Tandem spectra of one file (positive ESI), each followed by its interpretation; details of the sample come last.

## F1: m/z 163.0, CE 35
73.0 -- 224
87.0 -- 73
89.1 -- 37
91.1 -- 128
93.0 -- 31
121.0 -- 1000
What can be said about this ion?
Likely inorganic or metal-containing ion. A better scan would help confirm this. (p = 0.74). Observed at 1873 s.

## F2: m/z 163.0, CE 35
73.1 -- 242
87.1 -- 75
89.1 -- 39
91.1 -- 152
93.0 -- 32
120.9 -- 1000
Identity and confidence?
Likely inorganic or metal-containing ion. A better scan would help confirm this. (p = 0.77). Observed at 1877 s.

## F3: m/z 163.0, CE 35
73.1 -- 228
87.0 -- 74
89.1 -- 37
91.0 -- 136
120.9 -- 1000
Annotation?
Likely inorganic or metal-containing ion. A better scan would help confirm this. (p = 0.77). Observed at 1878 s.

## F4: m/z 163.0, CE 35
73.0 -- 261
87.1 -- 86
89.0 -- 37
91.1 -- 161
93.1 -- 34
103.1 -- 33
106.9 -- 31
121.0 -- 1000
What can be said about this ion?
Likely inorganic or metal-containing ion. A better scan would help confirm this. (p = 0.78). Observed at 1880 s.

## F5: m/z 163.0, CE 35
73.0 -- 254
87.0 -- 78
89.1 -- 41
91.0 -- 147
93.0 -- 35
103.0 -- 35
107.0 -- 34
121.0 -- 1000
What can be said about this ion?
Likely inorganic or metal-containing ion. A better scan would help confirm this. (p = 0.76). Observed at 1882 s.

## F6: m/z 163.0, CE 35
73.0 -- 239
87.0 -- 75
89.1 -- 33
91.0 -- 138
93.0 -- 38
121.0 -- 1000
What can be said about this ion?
Likely inorganic or metal-containing ion. A better scan would help confirm this. (p = 0.76). Observed at 1884 s.

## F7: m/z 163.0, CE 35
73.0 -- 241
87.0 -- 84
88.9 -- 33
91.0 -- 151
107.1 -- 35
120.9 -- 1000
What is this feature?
Likely inorganic or metal-containing ion. A better scan would help confirm this. (p = 0.77). Observed at 1885 s.

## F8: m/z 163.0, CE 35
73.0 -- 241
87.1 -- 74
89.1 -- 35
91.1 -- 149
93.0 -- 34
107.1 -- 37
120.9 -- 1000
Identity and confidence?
Likely inorganic or metal-containing ion. A better scan would help confirm this. (p = 0.78). Observed at 1887 s.

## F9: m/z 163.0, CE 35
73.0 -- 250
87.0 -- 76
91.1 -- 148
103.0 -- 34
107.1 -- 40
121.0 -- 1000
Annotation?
Likely inorganic or metal-containing ion. A better scan would help confirm this. (p = 0.77). Observed at 1889 s.

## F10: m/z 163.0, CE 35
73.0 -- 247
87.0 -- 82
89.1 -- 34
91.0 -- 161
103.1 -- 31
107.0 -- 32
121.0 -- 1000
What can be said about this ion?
Likely inorganic or metal-containing ion. A better scan would help confirm this. (p = 0.77). Observed at 1891 s.

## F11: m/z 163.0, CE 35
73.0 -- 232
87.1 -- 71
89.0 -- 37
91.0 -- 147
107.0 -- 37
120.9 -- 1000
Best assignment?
Likely inorganic or metal-containing ion. (p = 0.65). Observed at 1892 s.

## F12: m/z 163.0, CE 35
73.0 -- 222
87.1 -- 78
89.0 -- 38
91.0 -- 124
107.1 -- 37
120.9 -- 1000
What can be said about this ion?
Likely inorganic or metal-containing ion. A better scan would help confirm this. (p = 0.78). Observed at 1894 s.

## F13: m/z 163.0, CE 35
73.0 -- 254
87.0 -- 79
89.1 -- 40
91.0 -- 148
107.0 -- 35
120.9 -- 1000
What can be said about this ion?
Likely inorganic or metal-containing ion. A better scan would help confirm this. (p = 0.75). Observed at 1896 s.

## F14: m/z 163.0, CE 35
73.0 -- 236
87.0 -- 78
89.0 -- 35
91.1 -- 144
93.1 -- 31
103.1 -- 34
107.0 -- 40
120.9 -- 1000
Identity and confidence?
Likely inorganic or metal-containing ion. A better scan would help confirm this. (p = 0.78). Observed at 1900 s.

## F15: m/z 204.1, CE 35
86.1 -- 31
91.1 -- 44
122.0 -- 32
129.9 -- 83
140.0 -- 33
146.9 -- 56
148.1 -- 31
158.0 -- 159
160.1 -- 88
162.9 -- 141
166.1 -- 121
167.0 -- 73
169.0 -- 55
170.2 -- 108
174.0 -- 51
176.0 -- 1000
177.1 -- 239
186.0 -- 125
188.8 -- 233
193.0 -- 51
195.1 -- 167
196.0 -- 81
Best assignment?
Ion formula probably C8H14NOS2+. This ion alone may not settle the call. Observed at 1930 s.

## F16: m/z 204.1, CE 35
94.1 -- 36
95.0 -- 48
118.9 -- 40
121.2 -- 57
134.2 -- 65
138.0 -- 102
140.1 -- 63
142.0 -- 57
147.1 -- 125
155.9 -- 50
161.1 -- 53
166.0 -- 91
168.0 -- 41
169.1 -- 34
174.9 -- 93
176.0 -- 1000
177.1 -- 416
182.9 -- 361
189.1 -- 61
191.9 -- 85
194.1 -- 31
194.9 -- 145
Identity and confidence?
Ion formula probably C8H14NOS2+. This ion alone may not settle the call. Observed at 1932 s.

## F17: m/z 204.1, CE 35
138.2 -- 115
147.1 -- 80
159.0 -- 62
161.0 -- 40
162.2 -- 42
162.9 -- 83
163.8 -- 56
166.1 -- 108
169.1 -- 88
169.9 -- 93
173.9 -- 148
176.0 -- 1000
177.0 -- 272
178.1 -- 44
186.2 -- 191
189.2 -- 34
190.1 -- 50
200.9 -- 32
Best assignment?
Ion formula probably C8H14NOS2+. This ion alone may not settle the call. Observed at 1934 s.

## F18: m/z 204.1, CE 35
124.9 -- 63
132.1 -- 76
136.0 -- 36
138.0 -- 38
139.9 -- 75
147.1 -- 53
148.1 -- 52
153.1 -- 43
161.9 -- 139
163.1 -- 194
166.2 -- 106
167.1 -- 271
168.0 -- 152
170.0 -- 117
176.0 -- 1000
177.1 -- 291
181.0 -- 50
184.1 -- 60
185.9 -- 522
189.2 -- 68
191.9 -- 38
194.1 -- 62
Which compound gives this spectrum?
Ion formula probably C8H14NOS2+. This ion alone may not settle the call. Observed at 1936 s.

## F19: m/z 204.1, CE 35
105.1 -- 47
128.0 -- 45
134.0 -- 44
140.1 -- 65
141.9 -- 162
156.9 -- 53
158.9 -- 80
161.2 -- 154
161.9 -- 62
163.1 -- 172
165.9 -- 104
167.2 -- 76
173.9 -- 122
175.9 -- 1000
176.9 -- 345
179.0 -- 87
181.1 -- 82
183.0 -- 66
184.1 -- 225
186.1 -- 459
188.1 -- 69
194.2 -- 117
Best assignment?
Ion formula probably C8H14NOS2+. This ion alone may not settle the call. Observed at 1938 s.

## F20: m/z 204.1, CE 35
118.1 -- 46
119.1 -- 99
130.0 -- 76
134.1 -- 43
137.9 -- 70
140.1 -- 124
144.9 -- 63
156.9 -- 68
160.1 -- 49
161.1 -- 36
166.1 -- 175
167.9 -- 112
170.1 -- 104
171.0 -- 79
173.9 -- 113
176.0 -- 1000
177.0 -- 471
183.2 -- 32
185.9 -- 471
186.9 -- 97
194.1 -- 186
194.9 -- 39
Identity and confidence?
Ion formula probably C8H14NOS2+. This ion alone may not settle the call. Observed at 1940 s.

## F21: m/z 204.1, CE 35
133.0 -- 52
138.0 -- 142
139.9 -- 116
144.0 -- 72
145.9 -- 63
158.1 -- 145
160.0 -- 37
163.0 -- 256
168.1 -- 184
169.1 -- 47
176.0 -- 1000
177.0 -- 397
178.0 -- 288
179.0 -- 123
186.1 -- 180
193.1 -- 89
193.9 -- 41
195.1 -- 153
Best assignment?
Ion formula probably C8H14NOS2+. This ion alone may not settle the call. Observed at 1942 s.

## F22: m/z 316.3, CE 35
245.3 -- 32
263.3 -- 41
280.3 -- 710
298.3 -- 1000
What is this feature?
Ion formula probably C18H38NO3+. A better scan would help confirm this. Observed at 2065 s.

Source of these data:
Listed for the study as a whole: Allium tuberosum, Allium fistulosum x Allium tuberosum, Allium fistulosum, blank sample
Acquired on: LTQ-FT (Thermo Fisher Scientific)
Run details: organism: Allium tuberosum; cultivar: Kinumidori; tissue: leaf
Study: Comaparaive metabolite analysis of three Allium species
